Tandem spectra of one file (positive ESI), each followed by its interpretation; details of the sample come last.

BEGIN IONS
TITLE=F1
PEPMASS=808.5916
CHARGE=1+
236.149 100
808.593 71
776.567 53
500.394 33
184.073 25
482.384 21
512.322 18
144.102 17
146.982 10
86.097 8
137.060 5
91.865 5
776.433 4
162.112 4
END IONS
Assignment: Mass differences fit CH4O to 776.567. Small ions: 144.102 C7H14NO2+, 86.097 C5H12N+. Eluted at 8.7 min.

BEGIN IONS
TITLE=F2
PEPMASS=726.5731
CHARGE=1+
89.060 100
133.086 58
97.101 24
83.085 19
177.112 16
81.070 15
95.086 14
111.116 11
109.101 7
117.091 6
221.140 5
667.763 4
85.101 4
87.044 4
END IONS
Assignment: Tentatively CCCCCCCCC=CCCCCCCCCOCCOCCOCCOCCOCCOCCOCCOCCOCCOCCO or a related isomer (C38H76O11, [M+NH4]+). Eluted at 8.0 min.
Chance of each structure for C38H76O11 [M+NH4]+: CCCCCCCCC=CCCCCCCCCOCCOCCOCCOCCOCCOCCOCCOCCOCCOCCO: 60%; none of these: 40%
Peak assignments: 81.070 = C6H9+; 83.085 = C6H11+; 85.101 = C6H13+; 87.044 = C4H7O2+; 95.086 = C7H11+; 97.101 = C7H13+; 109.101 = C8H13+; 111.116 = C8H15+; 117.091 = C6H13O2+

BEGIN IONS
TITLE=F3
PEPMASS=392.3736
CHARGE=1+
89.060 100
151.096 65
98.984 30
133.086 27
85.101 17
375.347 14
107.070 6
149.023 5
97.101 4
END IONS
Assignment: Likely 2-[2-(2-hexadecoxyethoxy)ethoxy]ethanol, CCCCCCCCCCCCCCCCOCCOCCOCCO or a close isomer (C22H46O4, [M+NH4]+). Class: Organooxygen compounds. Eluted at 8.2 min.
Chance of each structure for C22H46O4 [M+NH4]+: 2-[2-(2-hexadecoxyethoxy)ethoxy]ethanol, CCCCCCCCCCCCCCCCOCCOCCOCCO: 71%; none of these: 29%
Peak assignments: 85.101 = C6H13+; 97.101 = C7H13+; 107.070 = C4H11O3+; 151.096 = C6H15O4+; 375.347 = C22H47O4+

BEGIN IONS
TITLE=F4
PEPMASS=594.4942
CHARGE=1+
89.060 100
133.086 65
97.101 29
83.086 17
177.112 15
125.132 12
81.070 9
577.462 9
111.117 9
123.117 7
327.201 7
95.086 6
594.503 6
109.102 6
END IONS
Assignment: Tentatively CCCCCCCCC=CCCCCCCCCOCCOCCOCCOCCOCCOCCOCCO or a related isomer (C32H64O8, [M+NH4]+). Class: Organooxygen compounds. Eluted at 8.2 min.
Chance of each structure for C32H64O8 [M+NH4]+: CCCCCCCCC=CCCCCCCCCOCCOCCOCCOCCOCCOCCOCCO: 56%; none of these: 44%
Peak assignments: 81.070 = C6H9+; 83.086 = C6H11+; 95.086 = C7H11+; 97.101 = C7H13+; 109.102 = C8H13+; 111.117 = C8H15+; 123.117 = C9H15+; 125.132 = C9H17+; 327.201 = C14H31O8+

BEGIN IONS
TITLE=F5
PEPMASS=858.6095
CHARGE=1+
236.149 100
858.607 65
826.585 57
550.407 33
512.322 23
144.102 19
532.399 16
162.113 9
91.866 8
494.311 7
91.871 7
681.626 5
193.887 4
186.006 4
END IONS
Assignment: Mass differences fit CH4O to 826.585. Small ions: 162.113 C7H16NO3+, 144.102 C7H14NO2+. Eluted at 8.6 min.

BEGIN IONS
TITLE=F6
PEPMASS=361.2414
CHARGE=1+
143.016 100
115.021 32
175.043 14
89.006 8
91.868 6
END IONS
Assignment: Tentatively methyl 3-(3-dodecoxy-3-oxopropyl)sulfanylpropanoate, CCCCCCCCCCCCOC(=O)CCSCCC(=O)OC or a related isomer (C19H36O4S, [M+H]+). Eluted at 7.9 min.
Chance of each structure for C19H36O4S [M+H]+: methyl 3-(3-dodecoxy-3-oxopropyl)sulfanylpropanoate, CCCCCCCCCCCCOC(=O)CCSCCC(=O)OC: 51%; 3-(3-oxo-3-tridecoxypropyl)sulfanylpropanoic acid, CCCCCCCCCCCCCOC(=O)CCSCCC(=O)O: 4%; none of these: 45%
Peak assignments: 89.006 = C3H5OS+; 115.021 = C5H7OS+; 143.016 = C6H7O2S+; 175.043 = C7H11O3S+

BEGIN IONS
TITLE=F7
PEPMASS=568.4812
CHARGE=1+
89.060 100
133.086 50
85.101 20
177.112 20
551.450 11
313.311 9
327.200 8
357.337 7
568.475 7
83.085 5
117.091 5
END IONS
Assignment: Tentatively CCCCCCCCCCCCCCCCOCCOCCOCCOCCOCCOCCOCCO or a related isomer (C30H62O8, [M+NH4]+). Class: Organooxygen compounds. Eluted at 8.0 min.
Chance of each structure for C30H62O8 [M+NH4]+: CCCCCCCCCCCCCCCCOCCOCCOCCOCCOCCOCCOCCO: 69%; none of these: 31%
Peak assignments: 83.085 = C6H11+; 85.101 = C6H13+; 117.091 = C6H13O2+; 327.200 = C14H31O8+; 551.450 = C30H63O8+; 568.475 = precursor

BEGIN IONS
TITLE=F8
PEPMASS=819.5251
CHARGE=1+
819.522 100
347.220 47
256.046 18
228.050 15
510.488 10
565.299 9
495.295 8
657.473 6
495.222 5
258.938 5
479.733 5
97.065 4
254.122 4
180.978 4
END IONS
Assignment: Mass differences fit C6H10O5 to 657.473. Small ions: 97.065 C6H9O+. Eluted at 8.3 min.

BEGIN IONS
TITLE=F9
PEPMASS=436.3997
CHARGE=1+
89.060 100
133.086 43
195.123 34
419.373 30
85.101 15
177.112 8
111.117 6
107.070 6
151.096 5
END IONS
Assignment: Likely 2-[2-[2-(2-hexadecoxyethoxy)ethoxy]ethoxy]ethanol, CCCCCCCCCCCCCCCCOCCOCCOCCOCCO or a close isomer (C24H50O5, [M+NH4]+). Class: Organooxygen compounds. Eluted at 8.2 min.
Chance of each structure for C24H50O5 [M+NH4]+: 2-[2-[2-(2-hexadecoxyethoxy)ethoxy]ethoxy]ethanol, CCCCCCCCCCCCCCCCOCCOCCOCCOCCO: 72%; none of these: 28%
Peak assignments: 85.101 = C6H13+; 107.070 = C4H11O3+; 111.117 = C8H15+; 151.096 = C6H15O4+; 195.123 = C8H19O5+; 419.373 = C24H51O5+

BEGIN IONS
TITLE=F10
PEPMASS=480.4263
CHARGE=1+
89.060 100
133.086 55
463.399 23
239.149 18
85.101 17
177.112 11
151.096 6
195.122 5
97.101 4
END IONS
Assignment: Tentatively 2-[2-[2-[2-(2-hexadecoxyethoxy)ethoxy]ethoxy]ethoxy]ethanol, CCCCCCCCCCCCCCCCOCCOCCOCCOCCOCCO or a related isomer (C26H54O6, [M+NH4]+). Class: Organooxygen compounds. Eluted at 8.1 min.
Chance of each structure for C26H54O6 [M+NH4]+: 2-[2-[2-[2-(2-hexadecoxyethoxy)ethoxy]ethoxy]ethoxy]ethanol, CCCCCCCCCCCCCCCCOCCOCCOCCOCCOCCO: 68%; none of these: 32%
Peak assignments: 85.101 = C6H13+; 97.101 = C7H13+; 151.096 = C6H15O4+; 195.122 = C8H19O5+; 239.149 = C10H23O6+; 463.399 = C26H55O6+

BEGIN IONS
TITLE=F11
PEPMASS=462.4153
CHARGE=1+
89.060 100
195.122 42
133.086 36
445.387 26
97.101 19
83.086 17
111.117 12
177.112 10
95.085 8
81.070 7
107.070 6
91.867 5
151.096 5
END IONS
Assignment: Tentatively 2-[2-[2-(2-octadec-9-enoxyethoxy)ethoxy]ethoxy]ethanol, CCCCCCCCC=CCCCCCCCCOCCOCCOCCOCCO or a related isomer (C26H52O5, [M+NH4]+). Class: Organooxygen compounds. Eluted at 8.5 min.
Chance of each structure for C26H52O5 [M+NH4]+: 2-[2-[2-(2-octadec-9-enoxyethoxy)ethoxy]ethoxy]ethanol, CCCCCCCCC=CCCCCCCCCOCCOCCOCCOCCO: 63%; none of these: 37%
Peak assignments: 81.070 = C6H9+; 83.086 = C6H11+; 95.085 = C7H11+; 97.101 = C7H13+; 107.070 = C4H11O3+; 111.117 = C8H15+; 151.096 = C6H15O4+; 195.122 = C8H19O5+; 445.387 = C26H53O5+

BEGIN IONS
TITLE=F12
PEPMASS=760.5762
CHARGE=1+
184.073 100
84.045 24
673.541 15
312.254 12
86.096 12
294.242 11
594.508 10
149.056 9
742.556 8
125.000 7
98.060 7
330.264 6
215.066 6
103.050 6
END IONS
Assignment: A weak lead: PC 34:2, C42H80NO8P, [M+H]+. What was isolated is the M+2 isotope of that ion. Eluted at 8.7 min.

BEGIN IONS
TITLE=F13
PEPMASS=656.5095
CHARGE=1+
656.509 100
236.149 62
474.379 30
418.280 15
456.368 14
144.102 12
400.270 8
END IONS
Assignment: C37H70NO8+; most likely C37H69NO8 as [M+H]+. No structure assigned. Eluted at 7.6 min.
Peak assignments: 144.102 = C7H14NO2+; 236.149 = C10H22NO5+; 400.270 = C21H38NO6+; 418.280 = C21H40NO7+; 456.368 = C26H50NO5+; 474.379 = C26H52NO6+; 656.509 = precursor

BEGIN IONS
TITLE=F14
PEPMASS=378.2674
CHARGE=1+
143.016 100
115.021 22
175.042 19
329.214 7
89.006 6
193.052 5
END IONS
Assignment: Likely methyl 3-(3-dodecoxy-3-oxopropyl)sulfanylpropanoate, CCCCCCCCCCCCOC(=O)CCSCCC(=O)OC or a close isomer (C19H36O4S, [M+NH4]+). Class: Carboxylic acids and derivatives. Eluted at 7.9 min.
Chance of each structure for C19H36O4S [M+NH4]+: methyl 3-(3-dodecoxy-3-oxopropyl)sulfanylpropanoate, CCCCCCCCCCCCOC(=O)CCSCCC(=O)OC: 72%; none of these: 28%
Peak assignments: 89.006 = C3H5OS+; 115.021 = C5H7OS+; 143.016 = C6H7O2S+; 175.042 = C7H11O3S+; 329.214 = C18H33O3S+

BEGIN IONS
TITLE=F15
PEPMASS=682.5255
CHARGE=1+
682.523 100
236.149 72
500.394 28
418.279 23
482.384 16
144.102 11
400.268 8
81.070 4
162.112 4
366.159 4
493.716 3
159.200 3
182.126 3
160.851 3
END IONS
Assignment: Best ion formula, uncertain: C39H72NO8+. Eluted at 7.7 min.
Peak assignments: 81.070 = C6H9+; 144.102 = C7H14NO2+; 162.112 = C7H16NO3+; 236.149 = C10H22NO5+; 400.268 = C21H38NO6+; 418.279 = C21H40NO7+; 482.384 = C28H52NO5+; 500.394 = C28H54NO6+; 682.523 = precursor

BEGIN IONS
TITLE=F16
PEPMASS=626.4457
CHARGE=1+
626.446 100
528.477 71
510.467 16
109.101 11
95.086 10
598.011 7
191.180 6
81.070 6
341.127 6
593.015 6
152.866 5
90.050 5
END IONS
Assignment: Best ion formula, uncertain: C35H64NO6S+. Eluted at 7.4 min.
Chance of each structure for C35H63NO6S [M+H]+: CC(CCC(OS(=O)(=O)O)C(O)C(O)CN)C1CCC2(C)C1CCC1(C)C2CCC2C3(C)CCCC(C)(C)C3CCC21C (in silico): 9%; CC(CCC(O)C(O)C(CN)OS(=O)(=O)O)C1CCC2(C)C1CCC1(C)C2CCC2C3(C)CCCC(C)(C)C3CCC21C (in silico): 6%; none of these: 85%
Peak assignments: 81.070 = C6H9+; 95.086 = C7H11+; 109.101 = C8H13+; 191.180 = C14H23+; 528.477 = C35H62NO2+; 626.446 = precursor

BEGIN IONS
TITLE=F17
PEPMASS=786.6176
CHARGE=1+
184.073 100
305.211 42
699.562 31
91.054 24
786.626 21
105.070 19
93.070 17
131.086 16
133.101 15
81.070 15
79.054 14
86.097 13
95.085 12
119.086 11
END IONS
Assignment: Small ions: 133.101 C10H13+, 131.086 C10H11+, 119.086 C9H11+, 105.070 C8H9+, 95.085 C7H11+, 93.070 C7H9+, 91.054 C7H7+, 86.097 C5H12N+, 81.070 C6H9+, 79.054 C6H7+. Commonly read as 91.054 (benzyl or tropylium), though other structures fit. Eluted at 8.5 min.

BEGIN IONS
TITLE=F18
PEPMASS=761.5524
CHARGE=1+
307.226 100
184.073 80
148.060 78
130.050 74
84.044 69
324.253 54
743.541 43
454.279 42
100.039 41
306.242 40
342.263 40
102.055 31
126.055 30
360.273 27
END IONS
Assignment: Mass differences fit H2O to 743.541. Small ions: 130.050 C5H8NO3+, 126.055 C6H8NO2+, 102.055 C4H8NO2+, 100.039 C4H6NO2+, 84.044 C4H6NO+. Commonly read as 84.044 (glutamate or glutamine fragment), though other structures fit. Eluted at 8.5 min.

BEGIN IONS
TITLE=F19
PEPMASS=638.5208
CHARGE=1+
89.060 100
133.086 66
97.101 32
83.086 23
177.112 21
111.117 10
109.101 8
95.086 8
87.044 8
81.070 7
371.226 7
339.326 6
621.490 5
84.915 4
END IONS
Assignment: Tentatively CCCCCCCCC=CCCCCCCCCOCCOCCOCCOCCOCCOCCOCCOCCO or a related isomer (C34H68O9, [M+NH4]+). Class: Organooxygen compounds. Eluted at 8.2 min.
Chance of each structure for C34H68O9 [M+NH4]+: CCCCCCCCC=CCCCCCCCCOCCOCCOCCOCCOCCOCCOCCOCCO: 51%; CCCCCCCCC=CCCCCCCCCC(O)COCCOCCOCCOCCOCCOCCOCCO: 6%; none of these: 43%
Peak assignments: 81.070 = C6H9+; 83.086 = C6H11+; 87.044 = C4H7O2+; 95.086 = C7H11+; 97.101 = C7H13+; 109.101 = C8H13+; 111.117 = C8H15+; 339.326 = C22H43O2+

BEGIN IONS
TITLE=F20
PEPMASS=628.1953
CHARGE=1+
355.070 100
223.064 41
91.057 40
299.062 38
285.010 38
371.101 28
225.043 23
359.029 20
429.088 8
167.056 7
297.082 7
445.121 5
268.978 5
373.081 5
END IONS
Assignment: Reads as siloxane background ion. Eluted at 8.7 min.

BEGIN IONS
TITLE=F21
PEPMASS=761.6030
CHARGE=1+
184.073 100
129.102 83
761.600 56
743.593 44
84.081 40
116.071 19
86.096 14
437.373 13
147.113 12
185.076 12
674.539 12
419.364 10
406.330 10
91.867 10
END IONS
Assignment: Mass differences fit H2O to 743.593. Small ions: 147.113 C6H15N2O2+, 116.071 C5H10NO2+, 86.096 C5H12N+, 84.081 C5H10N+. Commonly read as 84.081 (lysine or pipecolate immonium), though other structures fit. Eluted at 8.2 min.

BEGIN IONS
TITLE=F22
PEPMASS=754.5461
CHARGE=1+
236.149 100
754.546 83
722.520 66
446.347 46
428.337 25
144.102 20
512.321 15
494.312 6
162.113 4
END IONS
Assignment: Mass differences fit CH4O to 722.520. Ranked ion formulas (unconfirmed): C42H76NO10+ 0.78. If right, neutral C42H75NO10, [M+H]+. If C42H76NO10+: fragment formulas: 722.520 C41H72NO9+, 512.321 C27H46NO8+, 494.312 C27H44NO7+, 446.347 C24H48NO6+, 428.337 C24H46NO5+, 236.149 C10H22NO5+, 162.113 C7H16NO3+, 144.102 C7H14NO2+. Eluted at 7.6 min.

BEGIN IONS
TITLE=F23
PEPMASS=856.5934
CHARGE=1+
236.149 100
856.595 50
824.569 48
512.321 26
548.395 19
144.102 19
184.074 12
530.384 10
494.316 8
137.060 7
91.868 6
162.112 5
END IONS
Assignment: Mass differences fit CH4O to 824.569. Small ions: 144.102 C7H14NO2+. Eluted at 8.0 min.

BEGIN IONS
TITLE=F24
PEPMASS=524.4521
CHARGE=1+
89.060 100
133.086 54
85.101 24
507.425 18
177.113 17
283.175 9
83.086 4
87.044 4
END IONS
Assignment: Tentatively CCCCCCCCCCCCCCCCOCCOCCOCCOCCOCCOCCO or a related isomer (C28H58O7, [M+NH4]+). Class: Organooxygen compounds. Eluted at 8.1 min.
Chance of each structure for C28H58O7 [M+NH4]+: CCCCCCCCCCCCCCCCOCCOCCOCCOCCOCCOCCO: 56%; none of these: 44%
Peak assignments: 83.086 = C6H11+; 85.101 = C6H13+; 87.044 = C4H7O2+; 283.175 = C12H27O7+; 507.425 = C28H59O7+

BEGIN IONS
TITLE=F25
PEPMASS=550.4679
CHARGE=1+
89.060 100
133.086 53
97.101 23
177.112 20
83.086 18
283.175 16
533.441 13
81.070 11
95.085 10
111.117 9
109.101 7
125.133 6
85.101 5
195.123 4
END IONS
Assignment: Tentatively CCCCCCCCC=CCCCCCCCCOCCOCCOCCOCCOCCOCCO or a related isomer (C30H60O7, [M+NH4]+). Class: Organooxygen compounds. Eluted at 8.3 min.
Chance of each structure for C30H60O7 [M+NH4]+: CCCCCCCCC=CCCCCCCCCOCCOCCOCCOCCOCCOCCO: 57%; none of these: 43%
Peak assignments: 81.070 = C6H9+; 83.086 = C6H11+; 85.101 = C6H13+; 95.085 = C7H11+; 97.101 = C7H13+; 109.101 = C8H13+; 111.117 = C8H15+; 125.133 = C9H17+; 195.123 = C8H19O5+; 283.175 = C12H27O7+; 533.441 = C30H61O7+

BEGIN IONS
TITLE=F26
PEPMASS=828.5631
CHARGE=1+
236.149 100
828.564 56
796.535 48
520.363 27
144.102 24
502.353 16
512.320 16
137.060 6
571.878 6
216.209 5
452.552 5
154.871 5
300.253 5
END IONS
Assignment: Mass differences fit CH4O to 796.535. Small ions: 144.102 C7H14NO2+. Eluted at 7.3 min.

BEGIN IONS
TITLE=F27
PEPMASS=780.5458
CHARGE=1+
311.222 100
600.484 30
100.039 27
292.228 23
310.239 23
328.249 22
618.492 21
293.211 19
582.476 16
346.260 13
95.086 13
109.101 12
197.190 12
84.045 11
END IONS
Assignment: A weak lead: Hex2Cer 28:0;O2, C40H77NO13, [M+H]+. Eluted at 7.8 min.
Peak assignments: 84.045 = C4H6NO+; 95.086 = C7H11+; 100.039 = C4H6NO2+; 109.101 = C8H13+; 197.190 = C13H25O+; 292.228 = C18H30NO2+; 293.211 = C18H29O3+; 310.239 = C18H32NO3+; 311.222 = C18H31O4+; 328.249 = C18H34NO4+; 346.260 = C18H36NO5+; 582.476 = C34H64NO6+; 600.484 = C34H66NO7+; 618.492 = C34H68NO8+

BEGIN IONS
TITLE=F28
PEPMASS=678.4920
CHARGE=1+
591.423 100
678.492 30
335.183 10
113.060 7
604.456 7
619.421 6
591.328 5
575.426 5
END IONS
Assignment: Best ion formula, uncertain: C37H69NNaO8+. This ion alone may not settle the call. Eluted at 7.5 min.
Peak assignments: 113.060 = C6H9O2+; 335.183 = C17H28NaO5+; 575.426 = C33H60NaO6+; 619.421 = C34H60NaO8+; 678.492 = precursor

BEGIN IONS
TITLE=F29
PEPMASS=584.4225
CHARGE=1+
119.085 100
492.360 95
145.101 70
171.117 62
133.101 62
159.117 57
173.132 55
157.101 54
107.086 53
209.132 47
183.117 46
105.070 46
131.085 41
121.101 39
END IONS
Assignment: Small ions: 173.132 C13H17+, 171.117 C13H15+, 159.117 C12H15+, 157.101 C12H13+, 145.101 C11H13+, 133.101 C10H13+, 131.085 C10H11+, 121.101 C9H13+, 119.085 C9H11+, 107.086 C8H11+, 105.070 C8H9+. Ranked ion formulas (unconfirmed): C36H59NO3P+ 0.10. Eluted at 8.1 min.

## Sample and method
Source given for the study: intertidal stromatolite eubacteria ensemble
Acquired on: Q Exactive
Preparation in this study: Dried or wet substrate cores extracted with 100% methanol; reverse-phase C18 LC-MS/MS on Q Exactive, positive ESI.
Core depth: bottom
Time: day 1
Setting: Lower of pool
Method: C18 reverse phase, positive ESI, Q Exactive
Extract: methanol (100%)
Material: stromatolite substrate core
Data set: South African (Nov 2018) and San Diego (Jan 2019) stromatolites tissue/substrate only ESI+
